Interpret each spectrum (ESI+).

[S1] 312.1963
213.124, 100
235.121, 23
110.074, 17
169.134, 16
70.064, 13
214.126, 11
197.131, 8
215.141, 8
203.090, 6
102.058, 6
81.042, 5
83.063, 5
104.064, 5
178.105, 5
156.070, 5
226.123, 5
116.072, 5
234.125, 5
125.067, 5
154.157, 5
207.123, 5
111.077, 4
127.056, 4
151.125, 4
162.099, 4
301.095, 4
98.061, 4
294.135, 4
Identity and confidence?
Tentatively Val-pro-pro, CC(C)C(N)C(=O)N1CCCC1C(=O)N1CCCC1C(=O)O or a related isomer (C15H25N3O4, [M+H]+). This scan alone may not settle the call. (p = 0.53). tR 113 s.
Ranked candidates for C15H25N3O4 [M+H]+: 0.27 Val-pro-pro, CC(C)C(N)C(=O)N1CCCC1C(=O)N1CCCC1C(=O)O; 0.04 CCCC(N)C(=O)N1CCCC1C(=O)N1CCCC1C(=O)O (in silico); 0.69 not listed

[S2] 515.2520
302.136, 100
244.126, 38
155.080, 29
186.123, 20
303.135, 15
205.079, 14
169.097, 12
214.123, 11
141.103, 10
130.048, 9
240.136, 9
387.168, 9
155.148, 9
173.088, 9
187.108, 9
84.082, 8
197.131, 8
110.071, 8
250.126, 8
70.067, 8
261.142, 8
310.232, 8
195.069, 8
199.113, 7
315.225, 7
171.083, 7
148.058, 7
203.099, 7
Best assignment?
C21H35N6O9+; most likely C21H34N6O9 as [M+H]+. No structure assigned. Likely class: Carboxylic acids and derivatives. This scan alone may not settle the call. (p = 0.92). tR 113 s.
Ranked candidates for C21H34N6O9 [M+H]+: 0.19 CC(C)C(NC(=O)C(N)CC(N)=O)C(=O)N1CCCC1C(=O)NCC(=O)NC(CCC(=O)O)C(=O)O (in silico); 0.81 not listed

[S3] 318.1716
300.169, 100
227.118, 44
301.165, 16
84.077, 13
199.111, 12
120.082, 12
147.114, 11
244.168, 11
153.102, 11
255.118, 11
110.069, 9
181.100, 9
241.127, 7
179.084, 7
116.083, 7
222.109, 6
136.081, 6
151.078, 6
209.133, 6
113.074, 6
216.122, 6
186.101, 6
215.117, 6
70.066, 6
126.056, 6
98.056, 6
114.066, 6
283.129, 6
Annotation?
Mass differences fit C2H2O3 to 244.168. Ion formula probably C18H24NO4+. This scan alone may not settle the call. Much of the strong signal is not assigned to this ion. tR 125 s.

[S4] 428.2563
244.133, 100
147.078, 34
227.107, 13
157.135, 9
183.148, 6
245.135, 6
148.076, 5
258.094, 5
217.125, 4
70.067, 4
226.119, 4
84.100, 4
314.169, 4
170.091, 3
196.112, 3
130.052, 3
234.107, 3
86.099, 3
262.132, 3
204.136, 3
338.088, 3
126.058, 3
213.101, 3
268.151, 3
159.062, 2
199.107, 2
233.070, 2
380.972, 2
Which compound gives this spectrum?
C19H34N5O6+; most likely C19H33N5O6 as [M+H]+. No structure assigned. This scan alone may not settle the call. (p = 0.78). tR 115 s.
Ranked candidates for C19H33N5O6 [M+H]+: 0.09 CCC(C)C(NC(=O)C(C)N)C(=O)N1CCCC1C(=O)NC(CCC(N)=O)C(=O)O (in silico); 0.06 CC(C)CC(NC(=O)C(C)N)C(=O)N1CCCC1C(=O)NC(CCC(N)=O)C(=O)O (in silico); 0.85 not listed

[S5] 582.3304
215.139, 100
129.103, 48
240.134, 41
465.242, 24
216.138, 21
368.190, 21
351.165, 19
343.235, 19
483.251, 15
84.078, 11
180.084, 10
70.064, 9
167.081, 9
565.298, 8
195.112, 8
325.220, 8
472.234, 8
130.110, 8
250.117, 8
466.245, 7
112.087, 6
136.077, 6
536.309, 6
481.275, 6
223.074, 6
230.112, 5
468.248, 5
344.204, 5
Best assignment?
C26H44N7O8+; most likely C26H43N7O8 as [M+H]+. No structure assigned. Likely class: Polypeptides. (p = 0.90). tR 111 s.
Ranked candidates for C26H43N7O8 [M+H]+: 0.17 CC(C)C(NC(=O)C1CCCN1C(=O)C(CCCCN)NC(=O)C(CCC(N)=O)NC(=O)C1CCC(=O)N1)C(=O)O (in silico); 0.83 not listed

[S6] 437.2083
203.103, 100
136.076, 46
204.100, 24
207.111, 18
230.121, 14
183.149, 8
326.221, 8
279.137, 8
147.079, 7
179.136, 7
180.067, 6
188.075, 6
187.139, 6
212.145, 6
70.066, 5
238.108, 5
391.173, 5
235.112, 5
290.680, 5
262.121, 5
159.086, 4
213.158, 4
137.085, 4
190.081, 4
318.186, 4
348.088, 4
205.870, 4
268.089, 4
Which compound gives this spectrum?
C20H29N4O7+; most likely C20H28N4O7 as [M+H]+. No structure assigned. This scan alone may not settle the call. (p = 0.74). tR 109 s.
Ranked candidates for C20H28N4O7 [M+H]+: 0.07 CC(NC(=O)C(N)Cc1ccc(O)cc1)C(=O)N1CCCC1C(=O)NC(CO)C(=O)O (in silico); 0.05 CC(N)C(=O)NC(Cc1ccc(O)cc1)C(=O)N1CCCC1C(=O)NC(CO)C(=O)O (in silico); 0.88 not listed

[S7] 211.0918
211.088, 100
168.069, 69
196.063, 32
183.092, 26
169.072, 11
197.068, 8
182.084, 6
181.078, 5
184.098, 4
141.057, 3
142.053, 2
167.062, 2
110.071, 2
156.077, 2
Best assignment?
Ion formula probably C10H15N2OS+. Another ion of the same compound would help confirm this. Much of the strong signal is not assigned to this ion. tR 113 s.

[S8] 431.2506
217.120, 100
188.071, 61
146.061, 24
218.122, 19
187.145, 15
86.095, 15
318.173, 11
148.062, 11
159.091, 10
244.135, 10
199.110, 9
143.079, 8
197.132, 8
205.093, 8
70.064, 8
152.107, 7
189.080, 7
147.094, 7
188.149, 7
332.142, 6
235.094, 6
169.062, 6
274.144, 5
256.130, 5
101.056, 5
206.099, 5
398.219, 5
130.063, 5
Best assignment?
C19H35N4O7+; most likely C19H34N4O7 as [M+H]+. No structure assigned. Likely class: Polypeptides. This scan alone may not settle the call. (p = 0.87). tR 105 s.

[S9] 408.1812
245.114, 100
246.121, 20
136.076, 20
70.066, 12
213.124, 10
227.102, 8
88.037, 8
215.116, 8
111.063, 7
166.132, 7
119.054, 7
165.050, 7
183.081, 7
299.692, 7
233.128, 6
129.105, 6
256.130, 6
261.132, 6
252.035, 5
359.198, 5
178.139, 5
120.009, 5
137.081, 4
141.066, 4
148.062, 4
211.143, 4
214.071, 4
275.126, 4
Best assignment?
Tentatively Tyr-Pro-Glu, NC(Cc1ccc(O)cc1)C(=O)N1CCCC1C(=O)NC(CCC(=O)O)C(=O)O or a related isomer (C19H25N3O7, [M+H]+). This scan alone may not settle the call. (p = 0.59). tR 113 s.
Ranked candidates for C19H25N3O7 [M+H]+: 0.59 Tyr-Pro-Glu, NC(Cc1ccc(O)cc1)C(=O)N1CCCC1C(=O)NC(CCC(=O)O)C(=O)O; 0.41 not listed

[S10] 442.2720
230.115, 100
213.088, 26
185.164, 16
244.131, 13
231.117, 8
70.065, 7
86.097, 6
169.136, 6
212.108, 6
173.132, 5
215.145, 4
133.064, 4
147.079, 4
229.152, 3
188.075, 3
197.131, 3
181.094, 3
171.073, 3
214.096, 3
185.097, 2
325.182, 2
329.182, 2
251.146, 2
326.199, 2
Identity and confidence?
C20H36N5O6+; most likely C20H35N5O6 as [M+H]+. No structure assigned. (p = 0.84). tR 111 s.
Ranked candidates for C20H35N5O6 [M+H]+: 0.06 CCC(C)C(N)C(=O)NC(C(=O)N1CCCC1C(=O)NC(CC(N)=O)C(=O)O)C(C)C (in silico); 0.04 CC(C)CC(N)C(=O)NC(C(=O)N1CCCC1C(=O)NC(CC(N)=O)C(=O)O)C(C)C (in silico); 0.90 not listed

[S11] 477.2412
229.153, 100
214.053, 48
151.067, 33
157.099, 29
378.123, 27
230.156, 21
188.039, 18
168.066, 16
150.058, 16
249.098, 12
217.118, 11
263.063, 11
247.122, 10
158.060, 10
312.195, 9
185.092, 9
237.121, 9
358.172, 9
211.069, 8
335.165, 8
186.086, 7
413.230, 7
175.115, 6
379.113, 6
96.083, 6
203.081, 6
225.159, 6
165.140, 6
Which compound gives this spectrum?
C20H37N4O7S+; most likely C20H36N4O7S as [M+H]+. No structure assigned. This scan alone may not settle the call. (p = 0.81). tR 125 s.
Ranked candidates for C20H36N4O7S [M+H]+: 0.07 CCC(C)C(NC(=O)C1CCCN1C(=O)C(CCS(C)=O)NC(=O)C(N)C(C)O)C(=O)O (in silico); 0.03 CC(C)CC(NC(=O)C1CCCN1C(=O)C(CCS(C)=O)NC(=O)C(N)C(C)O)C(=O)O (in silico); 0.90 not listed

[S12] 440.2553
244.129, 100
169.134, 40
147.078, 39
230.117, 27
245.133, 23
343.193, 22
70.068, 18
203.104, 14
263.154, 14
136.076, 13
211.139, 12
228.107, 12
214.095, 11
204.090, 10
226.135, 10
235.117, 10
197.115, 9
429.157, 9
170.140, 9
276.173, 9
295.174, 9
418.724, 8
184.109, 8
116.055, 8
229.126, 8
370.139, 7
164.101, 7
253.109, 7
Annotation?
C20H34N5O6+; most likely C20H33N5O6 as [M+H]+. No structure assigned. This scan alone may not settle the call. (p = 0.86). tR 101 s.
Ranked candidates for C20H33N5O6 [M+H]+: 0.19 CC(C)C(NC(=O)C1CCCN1)C(=O)N1CCCC1C(=O)NC(CCC(N)=O)C(=O)O (in silico); 0.81 not listed

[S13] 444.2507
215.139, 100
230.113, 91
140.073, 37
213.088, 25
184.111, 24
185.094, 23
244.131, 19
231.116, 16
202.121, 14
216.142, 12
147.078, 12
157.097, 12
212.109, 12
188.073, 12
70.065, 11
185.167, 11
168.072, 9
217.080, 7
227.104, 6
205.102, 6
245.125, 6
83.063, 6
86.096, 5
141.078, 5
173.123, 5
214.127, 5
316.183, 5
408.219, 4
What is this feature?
C19H34N5O7+; most likely C19H33N5O7 as [M+H]+. No structure assigned. This scan alone may not settle the call. (p = 0.81). tR 107 s.

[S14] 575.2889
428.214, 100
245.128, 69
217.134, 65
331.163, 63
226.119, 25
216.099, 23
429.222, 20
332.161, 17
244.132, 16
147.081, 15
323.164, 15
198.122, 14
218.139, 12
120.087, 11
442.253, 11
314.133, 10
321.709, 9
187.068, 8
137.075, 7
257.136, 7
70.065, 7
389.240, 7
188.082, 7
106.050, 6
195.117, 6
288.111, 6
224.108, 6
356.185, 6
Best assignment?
Tentatively NC(=O)CCC(NC(=O)C1CCCN1C(=O)C1CCCN1C(=O)C(N)Cc1ccccc1)C(=O)NC(CO)C(=O)O or a related isomer (C27H38N6O8, [M+H]+). Likely class: Polypeptides. This scan alone may not settle the call. (p = 0.62). tR 118 s.
Ranked candidates for C27H38N6O8 [M+H]+: 0.62 NC(=O)CCC(NC(=O)C1CCCN1C(=O)C1CCCN1C(=O)C(N)Cc1ccccc1)C(=O)NC(CO)C(=O)O; 0.38 not listed

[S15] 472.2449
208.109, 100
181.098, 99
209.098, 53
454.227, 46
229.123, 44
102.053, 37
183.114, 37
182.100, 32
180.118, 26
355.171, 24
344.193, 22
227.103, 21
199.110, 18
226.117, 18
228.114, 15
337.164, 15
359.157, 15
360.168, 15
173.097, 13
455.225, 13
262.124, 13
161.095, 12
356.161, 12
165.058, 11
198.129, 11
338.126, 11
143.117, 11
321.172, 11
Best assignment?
Ion formula probably C20H34N5O8+. This scan alone may not settle the call. (p = 0.86). tR 118 s.

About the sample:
Source: Pseudomonas aeruginosa
Instrument: microTOF LC
Strain: PA14
Extract: ethyl acetate/methanol
Genotype: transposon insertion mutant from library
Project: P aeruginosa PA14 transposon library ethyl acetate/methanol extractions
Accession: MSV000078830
